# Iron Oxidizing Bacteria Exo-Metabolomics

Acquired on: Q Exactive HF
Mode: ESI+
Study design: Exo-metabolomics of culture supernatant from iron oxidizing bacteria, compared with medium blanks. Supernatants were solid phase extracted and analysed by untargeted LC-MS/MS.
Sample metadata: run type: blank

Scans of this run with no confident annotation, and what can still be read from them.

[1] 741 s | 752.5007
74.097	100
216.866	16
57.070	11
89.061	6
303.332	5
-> By mass alone: 74.097 C4H12N+, 57.070 C4H9+. Tentative formulas, best first: C45H71NO6P+ 0.12. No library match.

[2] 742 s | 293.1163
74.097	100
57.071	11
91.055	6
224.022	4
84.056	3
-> By mass alone: 91.055 C7H7+, 74.097 C4H12N+, 57.071 C4H9+. Tentative formulas, best first: C14H18ClN4O+ 0.44. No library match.

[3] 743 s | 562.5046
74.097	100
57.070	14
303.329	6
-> By mass alone: 74.097 C4H12N+, 57.070 C4H9+. Tentative formulas, best first: C32H68NO6+ 0.68. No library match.

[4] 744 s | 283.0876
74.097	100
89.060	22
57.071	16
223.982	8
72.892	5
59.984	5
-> By mass alone: 74.097 C4H12N+. Formula: undetermined. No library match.

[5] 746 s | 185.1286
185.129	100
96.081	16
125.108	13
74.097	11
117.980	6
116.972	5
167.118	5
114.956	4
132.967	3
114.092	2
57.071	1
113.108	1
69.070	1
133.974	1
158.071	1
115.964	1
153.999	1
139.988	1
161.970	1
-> Ion C9H17N2O2+, likely [M+H]+ of C9H16N2O2; structure open. Estimated probability 0.86.
Ranked candidates for C9H16N2O2 [M+H]+: 3-(3,4,5,6-tetrahydro-2H-azepin-7-ylamino)propanoic acid, O=C(O)CCNC1=NCCCCC1, p=0.49; other, p=0.51
Peak formulas, by exact mass: 185.129 C9H17N2O2+ (precursor); 167.118 C9H15N2O+ (loss of H2O); 125.108 C7H13N2+ (loss of C2H4O2); 114.092 C6H12NO+ (loss of C3H5NO); 113.108 C6H13N2+ (loss of C3H4O2); 96.081 C6H10N+ (loss of C3H7NO2); 74.097 C4H12N+; 69.070 C5H9+; 57.071 C4H9+

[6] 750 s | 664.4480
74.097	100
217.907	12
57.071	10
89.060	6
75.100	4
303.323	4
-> By mass alone: 89.060 C4H9O2+, 74.097 C4H12N+. Formula: undetermined. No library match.

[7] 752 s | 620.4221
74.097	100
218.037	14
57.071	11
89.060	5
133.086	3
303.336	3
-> By mass alone: 74.097 C4H12N+, 57.071 C4H9+. Formula: undetermined. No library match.

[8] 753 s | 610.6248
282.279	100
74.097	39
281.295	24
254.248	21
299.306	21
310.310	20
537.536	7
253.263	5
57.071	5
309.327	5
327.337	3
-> Tentative formulas, best first: C38H80N3O2+ 0.85. If right, neutral C38H79N3O2, [M+H]+. Assuming C38H80N3O2+: peaks explained: 537.536 C34H69N2O2+, 309.327 C20H41N2+, 299.306 C18H39N2O+, 282.279 C18H36NO+, 281.295 C18H37N2+, 254.248 C16H32NO+, 74.097 C4H12N+, 57.071 C4H9+. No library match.

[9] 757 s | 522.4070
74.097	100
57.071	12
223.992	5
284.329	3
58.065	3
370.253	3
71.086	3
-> By mass alone: 74.097 C4H12N+, 57.071 C4H9+. Formula: undetermined. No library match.

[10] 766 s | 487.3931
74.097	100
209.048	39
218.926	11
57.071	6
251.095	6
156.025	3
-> By mass alone: 74.097 C4H12N+, 57.071 C4H9+. Tentative formulas, best first: C27H55N2O3S+ 0.23. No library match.

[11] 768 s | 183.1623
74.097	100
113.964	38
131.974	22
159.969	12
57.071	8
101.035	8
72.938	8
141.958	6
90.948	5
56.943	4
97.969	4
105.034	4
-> By mass alone: 74.097 C4H12N+. Formula: undetermined. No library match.

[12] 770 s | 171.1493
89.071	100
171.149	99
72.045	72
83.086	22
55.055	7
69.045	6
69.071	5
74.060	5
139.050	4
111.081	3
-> Ion C9H19N2O+, likely [M+H]+ of C9H18N2O; structure open. Estimated probability 0.89.
Ranked candidates for C9H18N2O [M+H]+: 3-Cyclohexyl-1,1-dimethylurea, CN(C)C(=O)NC1CCCCC1, p=0.14; other, p=0.86
Peak formulas, by exact mass: 171.149 C9H19N2O+ (precursor); 89.071 C3H9N2O+ (loss of C6H10); 83.086 C6H11+ (loss of C3H8N2O); 74.060 C3H8NO+ (loss of C6H11N); 72.045 C3H6NO+ (loss of C6H13N); 69.071 C5H9+; 69.045 C3H5N2+; 55.055 C4H7+

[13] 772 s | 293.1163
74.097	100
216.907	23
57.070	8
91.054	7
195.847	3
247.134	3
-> By mass alone: 91.054 C7H7+, 74.097 C4H12N+, 57.070 C4H9+. Tentative formulas, best first: C14H18ClN4O+ 0.36; C11H21N2O5S+ 0.11. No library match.

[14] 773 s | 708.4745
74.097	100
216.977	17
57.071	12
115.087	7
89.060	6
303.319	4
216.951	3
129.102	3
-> By mass alone: 115.087 C5H11N2O+, 89.060 C4H9O2+, 74.097 C4H12N+, 57.071 C4H9+. Formula: undetermined. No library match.

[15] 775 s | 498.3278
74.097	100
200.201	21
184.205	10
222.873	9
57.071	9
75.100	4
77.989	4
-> By mass alone: 74.097 C4H12N+, 57.071 C4H9+. Formula: undetermined. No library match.

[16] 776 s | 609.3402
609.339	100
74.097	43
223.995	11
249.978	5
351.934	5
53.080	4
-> Ion formula probably C34H50NaO8+. Another ion of the same compound would help confirm this.

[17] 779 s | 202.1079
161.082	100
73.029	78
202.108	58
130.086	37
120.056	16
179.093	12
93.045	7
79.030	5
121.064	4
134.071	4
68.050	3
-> By mass alone: 161.082 C8H9N4+, 130.086 C6H12NO2+, 120.056 C6H6N3+, 93.045 C5H5N2+, 79.030 C4H3N2+, 73.029 C3H5O2+. Formula: undetermined. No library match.

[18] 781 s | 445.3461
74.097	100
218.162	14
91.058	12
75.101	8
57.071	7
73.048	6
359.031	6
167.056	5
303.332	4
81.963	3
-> By mass alone: 74.097 C4H12N+. Tentative formulas, best first: C24H49N2O3S+ 0.09. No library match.

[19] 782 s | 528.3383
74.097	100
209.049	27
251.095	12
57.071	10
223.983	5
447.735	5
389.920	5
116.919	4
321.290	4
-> By mass alone: 74.097 C4H12N+, 57.071 C4H9+. Formula: undetermined. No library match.

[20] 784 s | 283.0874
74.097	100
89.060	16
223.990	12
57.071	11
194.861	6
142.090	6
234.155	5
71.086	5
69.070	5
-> By mass alone: 74.097 C4H12N+, 71.086 C5H11+, 69.070 C5H9+, 57.071 C4H9+. Tentative formulas, best first: C16H12FN2O2+ 0.59. If right, neutral C16H11FN2O2, [M+H]+. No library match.

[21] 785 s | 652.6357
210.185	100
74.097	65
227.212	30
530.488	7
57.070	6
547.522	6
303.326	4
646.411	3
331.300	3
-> By mass alone: 74.097 C4H12N+, 57.070 C4H9+. Tentative formulas, best first: C40H82N3O3+ 0.10. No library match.

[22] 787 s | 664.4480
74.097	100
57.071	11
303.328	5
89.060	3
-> By mass alone: 74.097 C4H12N+, 57.071 C4H9+. Formula: undetermined. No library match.
